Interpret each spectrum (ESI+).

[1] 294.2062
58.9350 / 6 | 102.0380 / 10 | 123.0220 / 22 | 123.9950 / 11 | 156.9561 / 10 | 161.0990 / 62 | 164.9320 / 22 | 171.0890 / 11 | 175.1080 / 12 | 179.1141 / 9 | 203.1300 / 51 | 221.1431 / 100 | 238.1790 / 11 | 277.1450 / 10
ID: Best ion formula, uncertain: C17H28NO3+. RT = 21.9 min

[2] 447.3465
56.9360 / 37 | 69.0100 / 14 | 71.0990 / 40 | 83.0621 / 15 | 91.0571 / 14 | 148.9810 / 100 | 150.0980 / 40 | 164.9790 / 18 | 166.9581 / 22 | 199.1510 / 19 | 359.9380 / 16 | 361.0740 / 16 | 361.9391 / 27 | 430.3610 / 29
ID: Best ion formula, uncertain: C28H47O4+. Much of the strong signal is not assigned to this ion. RT = 21.9 min

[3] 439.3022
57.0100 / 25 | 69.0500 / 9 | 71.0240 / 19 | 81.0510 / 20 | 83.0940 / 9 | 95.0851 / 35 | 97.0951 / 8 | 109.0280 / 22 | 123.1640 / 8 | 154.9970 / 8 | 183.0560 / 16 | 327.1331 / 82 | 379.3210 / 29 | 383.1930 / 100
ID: Unassigned. RT = 21.8 min

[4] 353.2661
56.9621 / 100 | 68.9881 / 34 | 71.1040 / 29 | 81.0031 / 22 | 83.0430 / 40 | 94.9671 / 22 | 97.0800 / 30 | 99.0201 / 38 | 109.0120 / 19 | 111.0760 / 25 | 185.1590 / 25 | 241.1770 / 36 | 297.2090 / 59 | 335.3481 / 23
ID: Not annotated. RT = 21.9 min

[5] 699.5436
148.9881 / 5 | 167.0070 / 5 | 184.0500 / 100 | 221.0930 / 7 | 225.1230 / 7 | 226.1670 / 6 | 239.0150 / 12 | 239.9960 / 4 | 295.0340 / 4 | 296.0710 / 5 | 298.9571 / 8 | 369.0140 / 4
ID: Best ion formula, uncertain: C39H76N2O6P+. This scan alone may not settle the call. RT = 21.9 min

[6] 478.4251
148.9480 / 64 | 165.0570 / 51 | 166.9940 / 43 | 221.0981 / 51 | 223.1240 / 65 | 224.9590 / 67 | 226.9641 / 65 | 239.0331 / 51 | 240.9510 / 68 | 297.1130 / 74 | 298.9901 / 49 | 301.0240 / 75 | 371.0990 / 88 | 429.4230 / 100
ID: Best ion formula, uncertain: C30H56NO3+. This scan alone may not settle the call. Much of the strong signal is not assigned to this ion. RT = 21.9 min

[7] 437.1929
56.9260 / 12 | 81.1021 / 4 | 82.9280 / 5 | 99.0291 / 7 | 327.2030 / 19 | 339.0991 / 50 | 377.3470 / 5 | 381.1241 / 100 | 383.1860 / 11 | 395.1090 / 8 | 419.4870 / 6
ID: Best ion formula, uncertain: C24H30NaO6+. Another ion of the same compound would help confirm this. RT = 21.9 min

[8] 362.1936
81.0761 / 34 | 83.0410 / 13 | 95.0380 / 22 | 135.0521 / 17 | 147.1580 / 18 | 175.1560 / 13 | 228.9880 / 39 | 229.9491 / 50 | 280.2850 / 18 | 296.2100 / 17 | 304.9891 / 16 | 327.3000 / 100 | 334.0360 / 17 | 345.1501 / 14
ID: Best ion formula, uncertain: C18H29NNaO5+. Another ion of the same compound would help confirm this. RT = 22.0 min

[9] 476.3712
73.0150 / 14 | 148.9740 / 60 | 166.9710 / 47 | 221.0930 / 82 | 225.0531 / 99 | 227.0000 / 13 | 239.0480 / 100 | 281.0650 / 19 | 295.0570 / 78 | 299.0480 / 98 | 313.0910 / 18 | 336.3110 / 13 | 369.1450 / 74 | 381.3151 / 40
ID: Composition C27H51NNaO4+; not identified further. Another ion of the same compound would help confirm this. RT = 21.9 min

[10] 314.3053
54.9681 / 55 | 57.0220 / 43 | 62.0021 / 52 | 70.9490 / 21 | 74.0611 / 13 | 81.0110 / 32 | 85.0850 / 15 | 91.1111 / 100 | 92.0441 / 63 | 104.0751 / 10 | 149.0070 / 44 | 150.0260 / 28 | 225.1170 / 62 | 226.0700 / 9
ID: Best ion formula, uncertain: C19H40NO2+. Possibly formed in the source. Much of the strong signal is not assigned to this ion. RT = 21.9 min

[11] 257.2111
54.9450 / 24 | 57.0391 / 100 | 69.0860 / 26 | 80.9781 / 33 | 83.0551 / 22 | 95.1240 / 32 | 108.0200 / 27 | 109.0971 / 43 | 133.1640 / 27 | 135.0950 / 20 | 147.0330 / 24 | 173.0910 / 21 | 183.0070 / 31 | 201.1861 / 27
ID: Unknown. RT = 21.9 min

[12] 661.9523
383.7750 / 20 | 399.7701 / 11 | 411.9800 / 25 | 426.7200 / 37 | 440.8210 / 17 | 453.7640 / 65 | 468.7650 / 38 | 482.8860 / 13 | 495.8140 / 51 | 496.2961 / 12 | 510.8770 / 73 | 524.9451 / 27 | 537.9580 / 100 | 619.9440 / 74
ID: Likely inorganic or metal-containing ion. RT = 21.9 min

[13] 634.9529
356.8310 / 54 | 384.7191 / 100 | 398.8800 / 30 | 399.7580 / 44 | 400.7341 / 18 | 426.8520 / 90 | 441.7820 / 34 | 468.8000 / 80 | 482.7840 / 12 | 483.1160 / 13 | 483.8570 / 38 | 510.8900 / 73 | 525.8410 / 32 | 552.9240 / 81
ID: Likely inorganic or metal-containing ion. RT = 21.9 min

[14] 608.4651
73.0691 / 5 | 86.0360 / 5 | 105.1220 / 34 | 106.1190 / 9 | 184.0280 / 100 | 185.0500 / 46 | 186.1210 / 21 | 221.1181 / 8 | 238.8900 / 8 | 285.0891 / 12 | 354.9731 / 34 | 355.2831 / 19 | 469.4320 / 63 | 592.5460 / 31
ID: Best ion formula, uncertain: C32H67NO7P+. RT = 21.9 min

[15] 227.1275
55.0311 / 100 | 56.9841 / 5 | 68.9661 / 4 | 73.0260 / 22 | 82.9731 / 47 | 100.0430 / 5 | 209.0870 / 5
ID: Composition C12H19O4+; not identified further. This scan alone may not settle the call. Much of the strong signal is not assigned to this ion. RT = 21.9 min

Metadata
Organism: Homo sapiens
Acquired on: Orbitrap Eclipse
Study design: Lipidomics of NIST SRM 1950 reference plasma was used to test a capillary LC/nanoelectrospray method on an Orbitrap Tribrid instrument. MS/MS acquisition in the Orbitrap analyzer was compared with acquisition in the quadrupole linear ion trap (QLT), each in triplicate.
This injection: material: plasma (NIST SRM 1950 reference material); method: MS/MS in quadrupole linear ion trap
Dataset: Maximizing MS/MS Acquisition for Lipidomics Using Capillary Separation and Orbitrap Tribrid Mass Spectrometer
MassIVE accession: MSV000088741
